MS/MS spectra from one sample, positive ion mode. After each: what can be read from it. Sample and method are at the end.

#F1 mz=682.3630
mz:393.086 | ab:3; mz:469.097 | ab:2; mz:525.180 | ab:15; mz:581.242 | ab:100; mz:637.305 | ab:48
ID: Mass differences fit C2H7N to 637.305. Ranked ion formulas (unconfirmed): C31H56NO15+ (90% of fragment height). Observed at 21.3 min.

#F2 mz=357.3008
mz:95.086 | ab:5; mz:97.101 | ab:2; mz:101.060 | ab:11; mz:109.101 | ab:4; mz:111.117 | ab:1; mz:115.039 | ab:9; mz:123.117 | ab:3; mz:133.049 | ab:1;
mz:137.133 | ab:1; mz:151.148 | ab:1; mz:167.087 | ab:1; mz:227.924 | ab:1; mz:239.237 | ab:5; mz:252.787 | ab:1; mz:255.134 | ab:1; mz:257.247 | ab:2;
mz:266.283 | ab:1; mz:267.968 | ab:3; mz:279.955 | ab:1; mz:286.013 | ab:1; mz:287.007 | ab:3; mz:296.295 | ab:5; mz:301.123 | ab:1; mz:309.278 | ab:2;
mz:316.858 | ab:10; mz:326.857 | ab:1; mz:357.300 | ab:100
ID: Likely formula C21H40O4 ([M+H]+, ion C21H41O4+). This scan alone may not settle the call. (p = 0.87). Observed at 22.3 min.
Structure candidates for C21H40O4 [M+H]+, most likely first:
- 5-hexadecoxy-5-oxopentanoic acid, CCCCCCCCCCCCCCCCOC(=O)CCCC(=O)O: 0.07
- not listed: 0.93

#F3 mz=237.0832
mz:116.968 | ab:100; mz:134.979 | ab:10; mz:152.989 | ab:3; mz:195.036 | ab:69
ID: Likely calcium adduct ion: CaC8H21O3S+. (p = 0.93). Observed at 21.9 min.

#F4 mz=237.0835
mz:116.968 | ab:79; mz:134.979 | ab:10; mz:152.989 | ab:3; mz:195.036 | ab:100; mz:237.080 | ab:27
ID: Likely calcium adduct ion: CaC8H21O3S+. (p = 0.93). Observed at 20.5 min.

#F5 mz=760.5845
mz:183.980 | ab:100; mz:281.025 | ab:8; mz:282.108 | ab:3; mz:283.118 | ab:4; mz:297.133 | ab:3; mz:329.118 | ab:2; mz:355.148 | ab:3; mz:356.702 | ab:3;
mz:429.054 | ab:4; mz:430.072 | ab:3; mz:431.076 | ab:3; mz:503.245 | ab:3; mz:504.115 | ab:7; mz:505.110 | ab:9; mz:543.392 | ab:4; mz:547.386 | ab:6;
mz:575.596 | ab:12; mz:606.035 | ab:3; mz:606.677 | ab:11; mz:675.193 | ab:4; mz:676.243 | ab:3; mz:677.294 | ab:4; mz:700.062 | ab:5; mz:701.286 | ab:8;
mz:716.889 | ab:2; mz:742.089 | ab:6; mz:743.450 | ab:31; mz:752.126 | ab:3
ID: Tentatively the lipid PC 34:1 (C42H82NO8P, [M+H]+). (p = 0.58). Observed at 22.1 min.

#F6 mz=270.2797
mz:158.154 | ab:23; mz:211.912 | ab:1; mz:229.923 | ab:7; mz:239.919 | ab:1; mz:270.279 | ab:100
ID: Likely formula C17H35NO ([M+H]+, ion C17H36NO+). (p = 0.78). Observed at 21.8 min.
Structure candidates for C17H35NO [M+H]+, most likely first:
- N-octylnonanamide, CCCCCCCCNC(=O)CCCCCCCC: 0.12
- not listed: 0.88

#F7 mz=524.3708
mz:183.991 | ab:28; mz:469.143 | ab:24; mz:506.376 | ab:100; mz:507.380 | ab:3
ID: The ion is C26H55NO7P+. Some main peaks are unassigned, so the spectrum may be mixed. Observed at 22.1 min.

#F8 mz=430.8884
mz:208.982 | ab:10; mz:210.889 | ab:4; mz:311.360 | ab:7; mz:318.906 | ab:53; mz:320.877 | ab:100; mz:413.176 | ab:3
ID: Reads as inorganic or metal-containing ion. This scan alone may not settle the call. (p = 0.78). Observed at 22.2 min.

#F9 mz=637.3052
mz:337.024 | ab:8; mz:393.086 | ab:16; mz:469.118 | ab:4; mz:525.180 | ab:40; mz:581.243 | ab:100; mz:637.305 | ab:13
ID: Mass differences fit C4H8 to 581.243. Ranked ion formulas (unconfirmed): C27H50NaO15+ (100% of fragment height). The first would be C27H50O15 as [M+Na]+. Observed at 22.1 min.

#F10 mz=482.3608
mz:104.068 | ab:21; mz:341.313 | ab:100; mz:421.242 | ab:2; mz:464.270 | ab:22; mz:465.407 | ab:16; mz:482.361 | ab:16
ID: The ion is C24H53NO6P+. This scan alone may not settle the call. Observed at 21.9 min.

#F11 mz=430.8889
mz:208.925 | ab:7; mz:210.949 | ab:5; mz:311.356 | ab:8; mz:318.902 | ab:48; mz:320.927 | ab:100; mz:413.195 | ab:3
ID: Reads as inorganic or metal-containing ion. (p = 0.80). Observed at 20.4 min.

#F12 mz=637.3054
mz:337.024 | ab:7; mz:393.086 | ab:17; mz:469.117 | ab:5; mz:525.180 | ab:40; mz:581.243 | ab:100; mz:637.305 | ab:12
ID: Mass differences fit C4H8 to 581.243. Ranked ion formulas (unconfirmed): C27H50NaO15+ (100% of fragment height). The first would be C27H50O15 as [M+Na]+. Observed at 21.0 min.

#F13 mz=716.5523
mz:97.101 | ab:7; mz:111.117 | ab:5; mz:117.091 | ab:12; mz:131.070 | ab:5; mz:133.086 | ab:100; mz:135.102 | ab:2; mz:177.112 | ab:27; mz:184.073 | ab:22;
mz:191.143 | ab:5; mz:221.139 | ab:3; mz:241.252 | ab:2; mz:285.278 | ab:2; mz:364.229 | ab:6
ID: Tentatively CCCCCCCCCCCCCCOCCOCCOCCOCCOCCOCCOCCOCCOCCOCCOCCO or a related isomer (C36H74O12, [M+NH4]+). (p = 0.51). Observed at 20.4 min.
Structure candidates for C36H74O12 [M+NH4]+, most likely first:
- CCCCCCCCCCCCCCOCCOCCOCCOCCOCCOCCOCCOCCOCCOCCOCCO: 0.51
- not listed: 0.49

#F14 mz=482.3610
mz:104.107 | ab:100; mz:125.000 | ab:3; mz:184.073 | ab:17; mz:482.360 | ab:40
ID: Probably LPC O-16:0, C24H52NO6P, as [M+H]+. (p = 0.84). Observed at 20.6 min.

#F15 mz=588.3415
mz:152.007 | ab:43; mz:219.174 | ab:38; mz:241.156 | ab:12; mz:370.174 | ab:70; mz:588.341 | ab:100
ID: Likely CC(C)(C)c1cc(Cn2c(=O)[nH]c(=O)n(Cc3cc(C(C)(C)C)c(O)c(C(C)(C)C)c3)c2=O)cc(C(C)(C)C)c1O (C33H47N3O5, [M+Na]+). (p = 0.75). Observed at 20.9 min.
Structure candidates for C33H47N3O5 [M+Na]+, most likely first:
- CC(C)(C)c1cc(Cn2c(=O)[nH]c(=O)n(Cc3cc(C(C)(C)C)c(O)c(C(C)(C)C)c3)c2=O)cc(C(C)(C)C)c1O: 0.75
- not listed: 0.25

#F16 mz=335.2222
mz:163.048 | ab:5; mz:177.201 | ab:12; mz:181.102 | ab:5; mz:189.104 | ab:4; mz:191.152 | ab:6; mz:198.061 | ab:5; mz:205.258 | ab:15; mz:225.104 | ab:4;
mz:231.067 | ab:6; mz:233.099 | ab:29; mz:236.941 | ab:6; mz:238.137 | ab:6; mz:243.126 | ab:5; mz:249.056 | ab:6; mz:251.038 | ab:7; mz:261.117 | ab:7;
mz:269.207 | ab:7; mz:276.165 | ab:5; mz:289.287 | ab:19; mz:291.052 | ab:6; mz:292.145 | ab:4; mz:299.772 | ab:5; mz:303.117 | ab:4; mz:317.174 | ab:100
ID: The ion is C20H31O4+. This scan alone may not settle the call. Observed at 20.7 min.

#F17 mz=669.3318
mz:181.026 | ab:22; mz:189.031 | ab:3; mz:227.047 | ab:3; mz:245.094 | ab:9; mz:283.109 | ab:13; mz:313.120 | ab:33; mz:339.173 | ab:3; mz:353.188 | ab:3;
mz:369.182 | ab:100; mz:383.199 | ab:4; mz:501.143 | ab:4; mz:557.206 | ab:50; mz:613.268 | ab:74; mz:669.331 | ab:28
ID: Mass differences fit C4H8 to 613.268. Ranked ion formulas (unconfirmed): C41H46N2NaO5+ (100% of fragment height). Observed at 22.0 min.

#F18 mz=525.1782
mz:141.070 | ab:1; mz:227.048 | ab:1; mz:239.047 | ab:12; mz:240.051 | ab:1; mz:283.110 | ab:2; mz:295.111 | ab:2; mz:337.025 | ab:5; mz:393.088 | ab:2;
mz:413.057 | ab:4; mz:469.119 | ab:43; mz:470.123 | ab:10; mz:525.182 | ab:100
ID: Tentative composition C25H35O8P2+. This scan alone may not settle the call. (p = 0.67). Observed at 21.5 min.
Structure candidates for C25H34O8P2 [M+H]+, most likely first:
- CC(C)(C)c1ccc(OP2(=O)OCC3(CO2)COP(=O)(Oc2ccc(C(C)(C)C)cc2)OC3)cc1 (in silico): 0.08
- CC(C)(C)c1ccccc1OP1(=O)OCC2(CO1)COP(=O)(Oc1ccccc1C(C)(C)C)OC2 (in silico): 0.03
- not listed: 0.89

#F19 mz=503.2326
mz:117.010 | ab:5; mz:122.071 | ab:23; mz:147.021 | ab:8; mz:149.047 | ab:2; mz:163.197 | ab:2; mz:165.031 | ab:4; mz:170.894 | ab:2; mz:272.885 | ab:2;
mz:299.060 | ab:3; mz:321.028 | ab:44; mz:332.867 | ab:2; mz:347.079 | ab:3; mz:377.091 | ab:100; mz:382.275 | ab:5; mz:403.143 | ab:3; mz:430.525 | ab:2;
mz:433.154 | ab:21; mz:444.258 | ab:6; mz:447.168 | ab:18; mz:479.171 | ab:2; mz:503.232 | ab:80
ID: Mass differences fit C4H8 to 447.168. By mass alone: 122.071 C6H8N3+. Observed at 21.0 min.

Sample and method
Organism: Homo sapiens
Acquired on: LTQ Orbitrap Velos
Sample: strain: Calu-3; treatment: mock infection; material: cultured lung cells, lipid extract; time: 12 h; method: lipidomics LC-MS/MS, positive mode, C18 column, LTQ Orbitrap Velos; extract: MPLEx chloroform/methanol, organic phase (lipids)
Study: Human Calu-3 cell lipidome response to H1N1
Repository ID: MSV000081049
